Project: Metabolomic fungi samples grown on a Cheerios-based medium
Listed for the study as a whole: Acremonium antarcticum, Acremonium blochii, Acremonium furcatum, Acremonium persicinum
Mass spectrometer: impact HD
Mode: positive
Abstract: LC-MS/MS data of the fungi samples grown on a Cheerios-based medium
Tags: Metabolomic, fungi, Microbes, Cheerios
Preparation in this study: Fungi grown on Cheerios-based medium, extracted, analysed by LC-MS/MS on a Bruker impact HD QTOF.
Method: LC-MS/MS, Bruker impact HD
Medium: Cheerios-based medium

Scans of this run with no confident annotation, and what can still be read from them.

Scan(title=1, precursorMz=462.2487, rtSeconds=214, data=[(171.0920, 42), (199.0866, 53), (234.1127, 76, "C13H16NO3+"), (294.1488, 31), (330.1711, 33, "C19H24NO4+"), (346.1672, 40), (348.1819, 100, "C19H26NO5+"), (364.1752, 40, "C19H26NO6+ (loss of C6H10O)"), (444.2368, 54, "C25H34NO6+ (loss of H2O)"), (462.2495, 86, "C25H36NO7+ precursor")])
Result: Tentative composition C25H36NO7+.
Chance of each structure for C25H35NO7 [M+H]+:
CC1=CC(C)C(OC2CCC(O)C(C)O2)c2cc(O)cc(c2O)N=C(O)C(C)C(=O)C(C)C1: 19%
none of these: 81%

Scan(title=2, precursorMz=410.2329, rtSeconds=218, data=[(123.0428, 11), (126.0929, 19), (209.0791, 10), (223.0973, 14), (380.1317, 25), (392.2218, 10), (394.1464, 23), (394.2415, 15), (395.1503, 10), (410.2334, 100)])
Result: Losses from the precursor: H2O to 392.2218.

Scan(title=3, precursorMz=462.2490, rtSeconds=221, data=[(128.1072, 59, "C7H14NO+"), (160.0748, 32), (174.1136, 100, "C8H16NO3+"), (190.0859, 48, "C11H12NO2+"), (214.0860, 28, "C13H12NO2+"), (232.0979, 41, "C13H14NO3+"), (250.1089, 40), (258.1151, 27), (444.2390, 74, "C25H34NO6+ (loss of H2O)"), (462.2479, 96, "C25H36NO7+ precursor")])
Result: Tentative composition C25H36NO7+.
